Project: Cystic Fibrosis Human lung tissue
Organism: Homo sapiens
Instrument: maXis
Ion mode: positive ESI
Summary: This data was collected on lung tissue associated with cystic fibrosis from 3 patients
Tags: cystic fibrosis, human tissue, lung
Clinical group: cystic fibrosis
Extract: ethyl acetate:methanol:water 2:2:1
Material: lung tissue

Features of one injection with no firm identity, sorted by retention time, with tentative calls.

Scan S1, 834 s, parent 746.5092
184.071:999 746.510:410[precursor] 744.550:266 385.269:88 185.076:83 279.264:68 164.006:59 124.999:59 742.536:56 601.510:50 364.255:47 120.964:45 463.221:43[C25H36O6P+] 743.535:41
Call: Tentative composition C43H73NO7P+. A better scan would help confirm this. (p = 0.72)

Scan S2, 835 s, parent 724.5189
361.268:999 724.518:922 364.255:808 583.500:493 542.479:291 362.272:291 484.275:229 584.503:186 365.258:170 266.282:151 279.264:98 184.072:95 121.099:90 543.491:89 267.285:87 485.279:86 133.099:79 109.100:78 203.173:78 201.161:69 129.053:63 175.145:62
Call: The ion is C41H75NO7P+.

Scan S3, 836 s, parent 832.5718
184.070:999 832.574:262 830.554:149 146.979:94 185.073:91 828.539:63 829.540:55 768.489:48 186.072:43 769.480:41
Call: Tentative composition C46H82NNaO8P+. What was isolated is the M+2 isotope of that ion. (p = 0.62)

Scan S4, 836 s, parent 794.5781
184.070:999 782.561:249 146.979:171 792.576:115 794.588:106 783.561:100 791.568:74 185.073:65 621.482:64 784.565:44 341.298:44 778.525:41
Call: Tentative composition C44H81N3O7P+. Another ion of the same compound would help confirm this. (p = 0.59)

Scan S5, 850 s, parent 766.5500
184.071:999 766.557:334[precursor] 764.520:204 725.552:168 625.516:129[C34H74O7P+] 167.977:114 146.982:103 542.488:73 185.076:66 623.500:64[C34H72O7P+] 164.005:59 124.998:58 339.285:57 226.950:57 726.559:50 577.524:48 185.987:47 601.514:47 621.486:43 762.586:42 626.521:41
Call: Tentative composition C40H81NO10P+. A better scan would help confirm this. (p = 0.78)

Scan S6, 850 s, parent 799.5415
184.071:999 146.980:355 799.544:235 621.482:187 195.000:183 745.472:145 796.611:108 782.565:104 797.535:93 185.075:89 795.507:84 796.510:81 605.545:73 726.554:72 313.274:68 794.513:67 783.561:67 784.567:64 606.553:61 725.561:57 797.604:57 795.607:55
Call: Tentative composition C44H77N2NaO7P+. Another ion of the same compound would help confirm this. (p = 0.59)

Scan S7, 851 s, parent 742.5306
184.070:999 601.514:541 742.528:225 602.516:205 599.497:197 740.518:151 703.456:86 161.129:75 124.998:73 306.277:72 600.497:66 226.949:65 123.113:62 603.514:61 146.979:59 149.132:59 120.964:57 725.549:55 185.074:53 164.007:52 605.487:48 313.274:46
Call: The ion is C41H77NO8P+.

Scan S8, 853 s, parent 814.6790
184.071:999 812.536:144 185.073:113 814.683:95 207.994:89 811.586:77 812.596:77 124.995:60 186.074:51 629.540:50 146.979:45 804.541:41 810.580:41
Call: Tentatively the lipid SM 42:2;O2 (C47H93N2O6P, [M+H]+). What was isolated is the M+1 isotope of that ion. (p = 0.67)

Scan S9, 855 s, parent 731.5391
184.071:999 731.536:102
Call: Likely the lipid PC 32:2 (C40H76NO8P, [M+H]+). What was isolated is the M+1 isotope of that ion. (p = 0.80)

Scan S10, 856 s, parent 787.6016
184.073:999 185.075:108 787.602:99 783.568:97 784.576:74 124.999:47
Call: The ion is C44H85NO8P+. What was isolated is the M+1 isotope of that ion. (p = 0.92)

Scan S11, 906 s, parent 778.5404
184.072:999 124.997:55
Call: Ion C44H77NO8P+, likely [M+H]+ of C44H76NO8P; structure open. A better scan would help confirm this. (p = 0.75)

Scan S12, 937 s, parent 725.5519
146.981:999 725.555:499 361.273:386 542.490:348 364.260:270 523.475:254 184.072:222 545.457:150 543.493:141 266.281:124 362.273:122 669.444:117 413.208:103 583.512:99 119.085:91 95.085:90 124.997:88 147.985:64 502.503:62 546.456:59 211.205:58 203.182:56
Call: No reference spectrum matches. No formula scored well.

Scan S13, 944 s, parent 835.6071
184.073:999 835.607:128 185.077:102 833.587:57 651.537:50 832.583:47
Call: Tentatively the lipid PC 40:6 (C48H84NO8P, [M+H]+). What was isolated is the M+1 isotope of that ion. (p = 0.68)

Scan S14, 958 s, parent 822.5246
184.073:999 146.981:492 822.526:427[precursor] 754.542:412 571.470:183[C37H63O4+] 695.466:182 572.482:152 755.540:140 549.481:127 820.604:100 819.614:94 756.541:74 573.476:69 550.492:57 809.593:57 124.999:57 147.984:57 551.496:57 439.227:55 696.493:54[C39H71NO7P+] 186.080:52 476.308:52[C24H47NO6P+]
Call: Ion C45H77NO10P+, likely [M+H]+ of C45H76NO10P; structure open. A better scan would help confirm this. (p = 0.90)

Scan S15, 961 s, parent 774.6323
184.073:999 754.537:188 146.983:149 772.528:138 732.552:123 770.581:123 387.284:120[C25H39O3+] 733.559:118 771.576:118 635.535:106[C36H76O6P+] 417.239:82 164.008:79 186.081:62 121.102:62[C9H13+] 185.077:61 339.284:56 391.281:54[C24H39O4+] 755.551:48 390.278:44
Call: Likely the lipid PC O-36:1 (C44H88NO7P, [M+H]+). (p = 0.86)

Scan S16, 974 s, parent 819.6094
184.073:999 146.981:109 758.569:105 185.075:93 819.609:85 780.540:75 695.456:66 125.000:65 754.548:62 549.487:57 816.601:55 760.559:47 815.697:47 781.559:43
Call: Tentatively the lipid PC O-40:7 (C48H84NO7P, [M+H]+). What was isolated is the M+1 isotope of that ion. (p = 0.60)

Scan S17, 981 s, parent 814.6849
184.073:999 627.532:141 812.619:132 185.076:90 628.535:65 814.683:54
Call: Tentatively the lipid SM 42:2;O2 (C47H93N2O6P, [M+H]+). What was isolated is the M+1 isotope of that ion. (p = 0.70)

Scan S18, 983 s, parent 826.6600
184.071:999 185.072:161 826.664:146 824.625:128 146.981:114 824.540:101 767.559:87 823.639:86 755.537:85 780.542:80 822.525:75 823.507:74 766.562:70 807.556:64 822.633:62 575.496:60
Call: Tentatively the lipid PC O-40:3 (C48H92NO7P, [M+H]+). A better scan would help confirm this. (p = 0.67)

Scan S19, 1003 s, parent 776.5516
184.071:999 146.979:467 776.552:335[precursor] 385.271:334 774.602:242 575.500:227[C37H67O4+] 392.289:223[C20H43NO4P+] 721.460:141 597.470:135 635.534:126 185.076:105 636.536:93 766.553:71 294.311:69 508.272:60 263.235:59[C18H31O+] 95.081:57 441.226:56 759.558:55 742.511:54[C44H73NO6P+ loss of CH6O] 393.292:53 509.288:53
Call: The ion is C45H79NO7P+. A better scan would help confirm this. (p = 0.94)

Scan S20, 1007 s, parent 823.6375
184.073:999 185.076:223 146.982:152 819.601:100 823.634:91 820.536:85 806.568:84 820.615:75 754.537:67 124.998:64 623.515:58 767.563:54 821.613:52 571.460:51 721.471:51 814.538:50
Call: Likely the lipid PC O-40:5 (C48H88NO7P, [M+H]+). What was isolated is the M+1 isotope of that ion. (p = 0.73)

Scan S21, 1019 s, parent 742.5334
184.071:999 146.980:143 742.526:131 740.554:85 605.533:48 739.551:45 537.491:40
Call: Tentative composition C41H77NO8P+.
